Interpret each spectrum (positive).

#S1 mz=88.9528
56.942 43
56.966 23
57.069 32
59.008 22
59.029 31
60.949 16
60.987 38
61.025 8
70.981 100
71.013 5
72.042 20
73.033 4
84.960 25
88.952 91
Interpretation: Likely inorganic or metal-containing ion. (p = 0.80). Retention 3.0 min.

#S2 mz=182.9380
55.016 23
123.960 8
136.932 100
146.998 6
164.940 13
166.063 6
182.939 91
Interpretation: The ion is C5H2ClNaO2P+. This scan alone may not settle the call. (p = 0.91). Retention 3.0 min.

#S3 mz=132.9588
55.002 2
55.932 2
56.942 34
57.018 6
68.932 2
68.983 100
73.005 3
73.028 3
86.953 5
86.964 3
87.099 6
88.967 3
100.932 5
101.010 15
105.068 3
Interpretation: Likely inorganic or metal-containing ion. (p = 0.80). Retention 3.0 min.

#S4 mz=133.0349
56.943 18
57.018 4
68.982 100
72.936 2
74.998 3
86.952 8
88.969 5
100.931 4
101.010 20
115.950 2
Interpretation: Reads as magnesium adduct ion (MgC3H9O4+). (p = 0.74). Retention 3.1 min.

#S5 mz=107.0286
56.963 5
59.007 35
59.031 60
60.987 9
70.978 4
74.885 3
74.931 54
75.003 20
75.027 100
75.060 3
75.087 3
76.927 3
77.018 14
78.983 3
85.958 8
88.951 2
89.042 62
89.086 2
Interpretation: Losses from the precursor: CH2O to 77.018, CH4O to 75.003. Retention 3.1 min.

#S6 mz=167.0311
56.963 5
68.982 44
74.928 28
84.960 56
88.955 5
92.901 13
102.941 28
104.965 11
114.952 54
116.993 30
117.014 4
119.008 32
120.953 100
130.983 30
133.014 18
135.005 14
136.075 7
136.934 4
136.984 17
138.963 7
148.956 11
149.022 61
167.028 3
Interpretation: Likely inorganic or metal-containing ion. (p = 0.80). Retention 3.2 min.

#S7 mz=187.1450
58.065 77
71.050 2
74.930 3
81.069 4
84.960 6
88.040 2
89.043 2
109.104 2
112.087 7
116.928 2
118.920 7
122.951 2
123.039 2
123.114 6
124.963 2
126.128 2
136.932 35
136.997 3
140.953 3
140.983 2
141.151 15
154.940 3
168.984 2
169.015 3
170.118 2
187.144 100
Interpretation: Ion formula probably C9H19N2O2+. The call may need more than this one scan. (p = 0.83). Retention 3.2 min.
Ranked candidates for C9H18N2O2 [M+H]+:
  2,2,6,6-tetramethyl-4-nitropiperidine, CC1(C)CC([N+](=O)[O-])CC(C)(C)N1, p=0.47
  (2,2,6,6-tetramethylpiperidin-4-yl) nitrite, CC1(C)CC(ON=O)CC(C)(C)N1, p=0.03
  none of these, p=0.50
Peaks:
  m/z 58.065 C3H8N+ (loss of C6H11NO2)
  m/z 81.069 C6H9+ (loss of C3H10N2O2)
  m/z 187.144 precursor

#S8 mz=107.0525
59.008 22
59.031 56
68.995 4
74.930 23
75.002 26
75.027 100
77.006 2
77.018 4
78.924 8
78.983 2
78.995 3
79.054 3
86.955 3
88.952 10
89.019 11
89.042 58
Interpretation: Ion formula probably C4H11OS+. (p = 0.51). Retention 3.2 min.
Ranked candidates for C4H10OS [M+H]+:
  Methionol, CSCCCO, p=0.35
  none of these, p=0.65
Peaks:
  m/z 75.027 C3H7S+ (loss of CH4O)
  m/z 89.042 C4H9S+ (loss of H2O)

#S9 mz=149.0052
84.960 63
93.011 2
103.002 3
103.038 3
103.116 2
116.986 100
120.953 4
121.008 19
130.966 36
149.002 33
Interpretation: Likely inorganic or metal-containing ion. (p = 0.80). Retention 3.2 min.

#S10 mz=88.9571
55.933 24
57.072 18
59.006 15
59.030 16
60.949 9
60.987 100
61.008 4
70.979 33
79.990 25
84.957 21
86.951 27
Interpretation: Likely inorganic or metal-containing ion. (p = 0.80). Retention 3.2 min.

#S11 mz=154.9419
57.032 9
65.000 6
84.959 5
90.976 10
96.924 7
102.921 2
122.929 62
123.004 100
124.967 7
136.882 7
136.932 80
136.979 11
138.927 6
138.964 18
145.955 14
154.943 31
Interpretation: Likely inorganic or metal-containing ion. This scan alone may not settle the call. (p = 0.78). Retention 3.3 min.

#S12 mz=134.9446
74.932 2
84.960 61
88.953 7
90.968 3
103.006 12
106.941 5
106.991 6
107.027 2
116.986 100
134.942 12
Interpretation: Likely inorganic or metal-containing ion. (p = 0.80). Retention 3.3 min.

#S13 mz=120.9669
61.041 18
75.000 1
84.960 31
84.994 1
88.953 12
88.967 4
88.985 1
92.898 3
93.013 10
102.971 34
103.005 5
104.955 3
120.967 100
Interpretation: Likely inorganic or metal-containing ion. (p = 0.80). Retention 3.3 min.

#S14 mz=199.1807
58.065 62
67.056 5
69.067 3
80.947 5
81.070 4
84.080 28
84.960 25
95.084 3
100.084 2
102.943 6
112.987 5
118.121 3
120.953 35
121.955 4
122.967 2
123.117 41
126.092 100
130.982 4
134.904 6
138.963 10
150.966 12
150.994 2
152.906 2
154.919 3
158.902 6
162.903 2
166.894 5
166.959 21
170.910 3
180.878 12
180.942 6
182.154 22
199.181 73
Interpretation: Tentatively N-(2,2,6,6-tetramethylpiperidin-4-yl)acetamide, CC(=O)NC1CC(C)(C)NC(C)(C)C1 (C11H22N2O, [M+H]+). Class: Piperidines. (p = 0.54). Retention 3.3 min.
Ranked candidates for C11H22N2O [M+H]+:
  N-(2,2,6,6-tetramethylpiperidin-4-yl)acetamide, CC(=O)NC1CC(C)(C)NC(C)(C)C1, p=0.54
  none of these, p=0.46
Peaks:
  m/z 58.065 C3H8N+ (loss of C8H15NO)
  m/z 81.070 C6H9+ (loss of C5H14N2O)
  m/z 84.080 C5H10N+ (loss of C6H13NO)
  m/z 123.117 C9H15+ (loss of C2H8N2O)
  m/z 126.092 C7H12NO+ (loss of C4H11N)
  m/z 182.154 C11H20NO+ (loss of NH3)
  m/z 199.181 precursor

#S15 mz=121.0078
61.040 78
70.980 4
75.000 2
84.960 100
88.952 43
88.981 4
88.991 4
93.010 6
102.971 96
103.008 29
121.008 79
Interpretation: Likely inorganic or metal-containing ion. (p = 0.80). Retention 3.3 min.

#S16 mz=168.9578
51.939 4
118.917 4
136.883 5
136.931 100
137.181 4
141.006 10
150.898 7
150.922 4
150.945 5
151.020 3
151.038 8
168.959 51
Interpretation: Likely inorganic or metal-containing ion. This scan alone may not settle the call. (p = 0.78). Retention 3.4 min.

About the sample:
Organism: Mus musculus
Mass spectrometer: 6545 Q-TOF LC/MS
Sample metadata: latitude and longitude as deposited: 40.00 N, 83.02 W; material: bronchoalveolar lavage fluid; treatment: sham; health: ARDS (acute respiratory distress syndrome); extract: chloroform-methanol-water (1:3:1)
Title: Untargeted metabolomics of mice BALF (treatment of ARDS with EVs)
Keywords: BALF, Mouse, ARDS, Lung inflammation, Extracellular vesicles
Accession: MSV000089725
